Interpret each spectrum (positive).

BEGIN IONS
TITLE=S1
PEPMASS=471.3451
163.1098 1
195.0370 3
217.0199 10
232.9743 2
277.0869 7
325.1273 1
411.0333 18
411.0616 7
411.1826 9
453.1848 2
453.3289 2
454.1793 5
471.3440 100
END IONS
Best ion formula, uncertain: C28H48NaO4+. This ion alone may not settle the call. tR 129 s.

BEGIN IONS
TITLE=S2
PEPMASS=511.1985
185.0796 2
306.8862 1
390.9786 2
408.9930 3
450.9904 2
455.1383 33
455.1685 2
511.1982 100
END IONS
Ion C23H38NaO7P2+, likely [M+Na]+ of C23H38O7P2; structure open. This ion alone may not settle the call. tR 131 s.
Peaks:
- m/z 185.0796 C7H14NaO4+
- m/z 455.1383 C19H30NaO7P2+ (loss of C4H8)
- m/z 511.1982 C23H38NaO7P2+ precursor

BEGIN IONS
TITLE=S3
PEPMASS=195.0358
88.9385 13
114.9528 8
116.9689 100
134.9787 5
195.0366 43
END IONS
Likely inorganic or metal-containing ion. tR 133 s.

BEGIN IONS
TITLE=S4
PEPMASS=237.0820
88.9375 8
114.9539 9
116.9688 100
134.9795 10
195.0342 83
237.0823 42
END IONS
Probably not a sample metabolite as such: calcium adduct ion, CaC8H21O3S+. tR 133 s.

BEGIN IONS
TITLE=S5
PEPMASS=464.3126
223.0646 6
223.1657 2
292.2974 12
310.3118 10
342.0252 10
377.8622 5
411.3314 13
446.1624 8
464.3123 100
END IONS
Best ion formula, uncertain: C23H47NO6P+. tR 133 s.

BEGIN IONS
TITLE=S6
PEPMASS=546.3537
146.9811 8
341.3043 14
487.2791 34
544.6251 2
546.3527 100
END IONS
Likely the lipid LPC 18:0 (C26H54NO7P, [M+Na]+). tR 137 s.
Peaks:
- m/z 146.9811 C2H5NaO4P+
- m/z 341.3043 C21H41O3+
- m/z 487.2791 C23H45NaO7P+ (loss of C3H9N)
- m/z 546.3527 C26H54NNaO7P+ precursor

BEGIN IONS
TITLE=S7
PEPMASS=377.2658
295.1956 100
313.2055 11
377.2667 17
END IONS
Best ion formula, uncertain: C21H38NaO4+. This ion alone may not settle the call. Much of the strong signal is not assigned to this ion. tR 138 s.

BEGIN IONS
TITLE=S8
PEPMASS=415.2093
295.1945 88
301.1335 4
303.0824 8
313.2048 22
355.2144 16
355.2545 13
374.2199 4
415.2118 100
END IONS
Best ion formula, uncertain: C22H32NaO6+. This ion alone may not settle the call. Much of the strong signal is not assigned to this ion. tR 138 s.

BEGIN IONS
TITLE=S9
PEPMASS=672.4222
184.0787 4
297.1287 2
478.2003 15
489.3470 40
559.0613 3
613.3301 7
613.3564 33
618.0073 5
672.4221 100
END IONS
Best ion formula, uncertain: C33H64NNaO9P+. This scan alone may not settle the call. tR 139 s.

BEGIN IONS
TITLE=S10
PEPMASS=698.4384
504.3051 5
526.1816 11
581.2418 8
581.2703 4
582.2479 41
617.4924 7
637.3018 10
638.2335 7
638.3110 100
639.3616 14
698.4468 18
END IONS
Best ion formula, uncertain: C35H66NNaO9P+. This ion alone may not settle the call. Much of the strong signal is not assigned to this ion. tR 152 s.

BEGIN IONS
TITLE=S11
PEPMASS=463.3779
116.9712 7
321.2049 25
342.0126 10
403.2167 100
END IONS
Best ion formula, uncertain: C29H51O4+. This scan alone may not settle the call. tR 153 s.

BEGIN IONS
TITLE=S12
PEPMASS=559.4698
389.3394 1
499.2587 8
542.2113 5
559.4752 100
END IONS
Best ion formula, uncertain: C36H63O4+. This ion alone may not settle the call. tR 155 s.

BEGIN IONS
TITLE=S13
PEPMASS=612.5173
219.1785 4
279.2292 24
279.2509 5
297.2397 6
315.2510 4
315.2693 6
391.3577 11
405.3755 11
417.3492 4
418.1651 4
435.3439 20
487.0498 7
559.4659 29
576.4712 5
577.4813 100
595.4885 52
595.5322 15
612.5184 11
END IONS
Best ion formula, uncertain: C36H70NO6+. This ion alone may not settle the call. tR 156 s.

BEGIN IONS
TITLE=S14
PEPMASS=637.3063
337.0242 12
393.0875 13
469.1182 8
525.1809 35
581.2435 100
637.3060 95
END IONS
Best ion formula, uncertain: C33H51O8P2+. This ion alone may not settle the call. tR 156 s.
Peaks:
- m/z 337.0242 C11H15O8P2+
- m/z 393.0875 C15H23O8P2+
- m/z 469.1182 C21H27O8P2+ (loss of C12H24)
- m/z 525.1809 C25H35O8P2+ (loss of C8H16)
- m/z 581.2435 C29H43O8P2+ (loss of C4H8)
- m/z 637.3060 C33H51O8P2+ precursor

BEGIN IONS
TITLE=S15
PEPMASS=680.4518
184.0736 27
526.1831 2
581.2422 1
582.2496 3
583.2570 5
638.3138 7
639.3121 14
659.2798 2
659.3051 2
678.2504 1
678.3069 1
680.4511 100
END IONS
Best ion formula, uncertain: C34H67NO10P+. tR 157 s.

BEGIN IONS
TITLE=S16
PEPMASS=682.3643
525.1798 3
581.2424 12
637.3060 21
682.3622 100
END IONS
Ranked ion formulas (unconfirmed): C31H56NO15+ (score 0.36, explains 88%). Neutral losses: C2H7N to 637.3060. tR 157 s.

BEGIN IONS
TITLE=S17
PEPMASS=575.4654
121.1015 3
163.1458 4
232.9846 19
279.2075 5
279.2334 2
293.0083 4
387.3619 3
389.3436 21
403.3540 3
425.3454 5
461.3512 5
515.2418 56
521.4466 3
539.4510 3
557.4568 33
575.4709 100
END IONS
Best ion formula, uncertain: C36H63O5+. This scan alone may not settle the call. tR 158 s.

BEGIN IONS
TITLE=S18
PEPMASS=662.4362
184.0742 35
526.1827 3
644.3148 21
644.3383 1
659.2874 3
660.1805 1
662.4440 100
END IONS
Likely the lipid PS O-28:2 (C34H64NO9P, [M+H]+). This scan alone may not settle the call. tR 159 s.
Peaks:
- m/z 184.0742 C5H15NO4P+
- m/z 662.4440 C34H65NO9P+ precursor

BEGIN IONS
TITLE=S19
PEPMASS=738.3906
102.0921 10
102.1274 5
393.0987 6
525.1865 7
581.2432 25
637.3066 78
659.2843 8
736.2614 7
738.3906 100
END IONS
Small ions: 102.1274 C6H16N+, 102.0921 C5H12NO+. tR 159 s.

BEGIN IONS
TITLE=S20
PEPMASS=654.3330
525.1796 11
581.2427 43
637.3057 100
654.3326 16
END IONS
Tentatively CC(C)(C)c1ccc(OP2(=O)OCC3(CO2)COP(=O)(Oc2ccc(C(C)(C)C)cc2C(C)(C)C)OC3)c(C(C)(C)C)c1 (C33H50O8P2, [M+NH4]+). tR 163 s.
Peaks:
- m/z 525.1796 C25H35O8P2+ (loss of C8H19N)
- m/z 581.2427 C29H43O8P2+ (loss of C4H11N)
- m/z 637.3057 C33H51O8P2+ (loss of NH3)
- m/z 654.3326 C33H54NO8P2+ precursor
Possible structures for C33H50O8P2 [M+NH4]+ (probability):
- 0.63 CC(C)(C)c1ccc(OP2(=O)OCC3(CO2)COP(=O)(Oc2ccc(C(C)(C)C)cc2C(C)(C)C)OC3)c(C(C)(C)C)c1
- 0.37 not listed

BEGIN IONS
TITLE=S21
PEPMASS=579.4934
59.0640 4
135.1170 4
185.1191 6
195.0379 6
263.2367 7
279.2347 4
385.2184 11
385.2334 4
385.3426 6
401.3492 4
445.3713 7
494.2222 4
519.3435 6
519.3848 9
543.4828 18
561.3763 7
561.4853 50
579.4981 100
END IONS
Neutral losses: H2O to 561.4853. Small ions: 135.1170 C10H15+. tR 167 s.

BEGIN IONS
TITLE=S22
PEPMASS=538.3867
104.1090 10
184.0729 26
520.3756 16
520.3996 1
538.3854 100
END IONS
Tentatively the lipid LPC 19:0 (C27H56NO7P, [M+H]+). tR 169 s.
Peaks:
- m/z 184.0729 C5H15NO4P+
- m/z 520.3756 C27H55NO6P+ (loss of H2O)
- m/z 538.3854 C27H57NO7P+ precursor

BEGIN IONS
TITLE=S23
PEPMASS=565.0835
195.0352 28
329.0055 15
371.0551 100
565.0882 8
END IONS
Ranked ion formulas (unconfirmed): C16H27N2O16P2+ (score 0.31, explains 91%). tR 169 s.

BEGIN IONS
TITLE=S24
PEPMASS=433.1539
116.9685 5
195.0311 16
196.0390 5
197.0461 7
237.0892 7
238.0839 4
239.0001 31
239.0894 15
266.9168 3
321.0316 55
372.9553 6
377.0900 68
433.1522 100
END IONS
Ranked ion formulas (unconfirmed): C20H25N4O5S+ (score 0.14, explains 66%). Neutral losses: C4H8 to 377.0900. tR 171 s.

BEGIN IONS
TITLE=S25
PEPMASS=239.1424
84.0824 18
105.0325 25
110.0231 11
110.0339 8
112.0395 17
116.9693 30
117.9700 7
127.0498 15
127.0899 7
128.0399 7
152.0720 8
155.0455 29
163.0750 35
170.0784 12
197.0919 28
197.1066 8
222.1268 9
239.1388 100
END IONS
Unassigned. tR 174 s.

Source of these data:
Source given for the study: Homo sapiens/Rattus norvegicus
Study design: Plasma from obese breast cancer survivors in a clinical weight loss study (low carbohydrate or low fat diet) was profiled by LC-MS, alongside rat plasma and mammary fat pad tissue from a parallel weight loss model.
Method: QTOF positive mode
Title: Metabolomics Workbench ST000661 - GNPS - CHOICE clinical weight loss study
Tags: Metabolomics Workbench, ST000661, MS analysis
